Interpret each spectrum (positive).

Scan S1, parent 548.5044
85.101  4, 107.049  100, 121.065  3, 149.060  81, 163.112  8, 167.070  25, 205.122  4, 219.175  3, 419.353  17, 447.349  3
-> Tentatively Irganox 1076, CCCCCCCCCCCCCCCCCCOC(=O)CCc1cc(C(C)(C)C)c(O)c(C(C)(C)C)c1 or a related isomer (C35H62O3, [M+NH4]+). Class: Fatty Acyls. It comes off at 6.8 min.
Assigned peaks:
m/z 107.049 C7H7O+
m/z 149.060 C9H9O2+
m/z 163.112 C11H15O+
m/z 167.070 C9H11O3+
m/z 205.122 C13H17O2+
m/z 419.353 C27H47O3+
Possible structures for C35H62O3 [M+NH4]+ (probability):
0.68 Irganox 1076, CCCCCCCCCCCCCCCCCCOC(=O)CCc1cc(C(C)(C)C)c(O)c(C(C)(C)C)c1
0.32 none of these

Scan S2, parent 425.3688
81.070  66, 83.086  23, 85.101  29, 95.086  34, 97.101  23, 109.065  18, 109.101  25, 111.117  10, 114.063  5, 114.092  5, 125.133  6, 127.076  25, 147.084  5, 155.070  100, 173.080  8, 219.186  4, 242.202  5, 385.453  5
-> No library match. Formula: undetermined. By mass alone: 125.133 C9H17+, 111.117 C8H15+, 109.101 C8H13+, 97.101 C7H13+, 95.086 C7H11+, 85.101 C6H13+, 83.086 C6H11+, 81.070 C6H9+. It comes off at 6.7 min.

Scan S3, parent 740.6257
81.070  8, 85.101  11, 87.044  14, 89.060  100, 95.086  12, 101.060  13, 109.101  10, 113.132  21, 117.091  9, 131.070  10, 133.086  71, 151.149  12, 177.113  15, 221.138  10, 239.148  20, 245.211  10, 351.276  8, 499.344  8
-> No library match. Formula: undetermined. By mass alone: 151.149 C11H19+, 113.132 C8H17+, 109.101 C8H13+, 95.086 C7H11+, 89.060 C4H9O2+, 87.044 C4H7O2+, 85.101 C6H13+, 81.070 C6H9+. It comes off at 6.8 min.

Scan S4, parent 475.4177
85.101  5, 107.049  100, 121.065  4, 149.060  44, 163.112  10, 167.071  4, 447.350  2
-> Tentatively octadecyl 3-(3-tert-butyl-4-hydroxyphenyl)propanoate, CCCCCCCCCCCCCCCCCCOC(=O)CCc1ccc(O)c(C(C)(C)C)c1 or a related isomer (C31H54O3, [M+H]+). Class: Fatty Acyls. It comes off at 6.8 min.
Assigned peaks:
m/z 85.101 C6H13+
m/z 107.049 C7H7O+
m/z 121.065 C8H9O+
m/z 149.060 C9H9O2+
m/z 163.112 C11H15O+
Possible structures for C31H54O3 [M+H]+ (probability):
0.41 octadecyl 3-(3-tert-butyl-4-hydroxyphenyl)propanoate, CCCCCCCCCCCCCCCCCCOC(=O)CCc1ccc(O)c(C(C)(C)C)c1
0.04 tetradecyl 3-(3,5-ditert-butyl-4-hydroxyphenyl)propanoate, CCCCCCCCCCCCCCOC(=O)CCc1cc(C(C)(C)C)c(O)c(C(C)(C)C)c1
0.55 none of these

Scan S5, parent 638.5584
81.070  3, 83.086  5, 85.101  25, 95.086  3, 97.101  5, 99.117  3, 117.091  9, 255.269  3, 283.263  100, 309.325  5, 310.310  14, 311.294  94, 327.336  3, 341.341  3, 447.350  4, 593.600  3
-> Ion C35H76NO8+, likely [M+NH4]+ of C35H72O8; structure open. A better scan would help confirm this. It comes off at 6.8 min.
Assigned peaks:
m/z 83.086 C6H11+
m/z 85.101 C6H13+
m/z 97.101 C7H13+
m/z 117.091 C6H13O2+
m/z 283.263 C18H35O2+
m/z 310.310 C20H40NO+
m/z 311.294 C20H39O2+
Possible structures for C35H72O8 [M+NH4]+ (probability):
0.13 CCCCCCCCCCCCCCOCC(C)OCC(C)OCC(C)OCC(C)OCC(C)OCC(C)OCC(C)O (in silico)
0.87 none of these

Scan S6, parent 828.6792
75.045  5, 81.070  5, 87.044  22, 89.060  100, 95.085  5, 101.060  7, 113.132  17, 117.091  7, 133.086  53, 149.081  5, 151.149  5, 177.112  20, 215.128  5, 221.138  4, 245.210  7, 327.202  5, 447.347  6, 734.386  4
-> Best ion formula, uncertain: C44H94NO12+. A better scan would help confirm this. It comes off at 6.7 min.
Assigned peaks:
m/z 75.045 C3H7O2+
m/z 81.070 C6H9+
m/z 87.044 C4H7O2+
m/z 95.085 C7H11+
m/z 101.060 C5H9O2+
m/z 113.132 C8H17+
m/z 117.091 C6H13O2+
m/z 149.081 C6H13O4+
m/z 151.149 C11H19+
m/z 215.128 C11H19O4+
m/z 245.210 C14H29O3+
m/z 327.202 C14H31O8+
m/z 447.347 C28H47O4+

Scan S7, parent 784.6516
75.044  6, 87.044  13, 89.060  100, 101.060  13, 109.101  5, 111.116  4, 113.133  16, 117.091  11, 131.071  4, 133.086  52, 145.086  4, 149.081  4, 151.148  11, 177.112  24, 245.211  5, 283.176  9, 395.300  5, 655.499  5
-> Ion C42H90NO11+, likely [M+NH4]+ of C42H86O11; structure open. It comes off at 6.7 min.
Assigned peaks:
m/z 75.044 C3H7O2+
m/z 87.044 C4H7O2+
m/z 101.060 C5H9O2+
m/z 109.101 C8H13+
m/z 113.133 C8H17+
m/z 117.091 C6H13O2+
m/z 149.081 C6H13O4+
m/z 151.148 C11H19+
m/z 245.211 C14H29O3+
m/z 283.176 C12H27O7+
m/z 395.300 C20H43O7+
m/z 655.499 C34H71O11+

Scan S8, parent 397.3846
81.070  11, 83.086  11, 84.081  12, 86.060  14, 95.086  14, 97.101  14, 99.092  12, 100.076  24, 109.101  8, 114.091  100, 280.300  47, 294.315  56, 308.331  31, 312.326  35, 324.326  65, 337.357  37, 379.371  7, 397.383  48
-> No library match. Formula: undetermined. By mass alone: 109.101 C8H13+, 99.092 C5H11N2+, 97.101 C7H13+, 95.086 C7H11+, 86.060 C4H8NO+, 84.081 C5H10N+, 83.086 C6H11+, 81.070 C6H9+. It comes off at 6.8 min.

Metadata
Organism or sample type: Amycolatopsis
Instrument: Q-Exactive
Preparation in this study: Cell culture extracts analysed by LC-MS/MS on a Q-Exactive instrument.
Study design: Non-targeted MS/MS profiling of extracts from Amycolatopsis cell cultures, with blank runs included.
Material: cell culture extract
Method: Q-Exactive LC-MS/MS
Project: Amycolatopsis Extracts
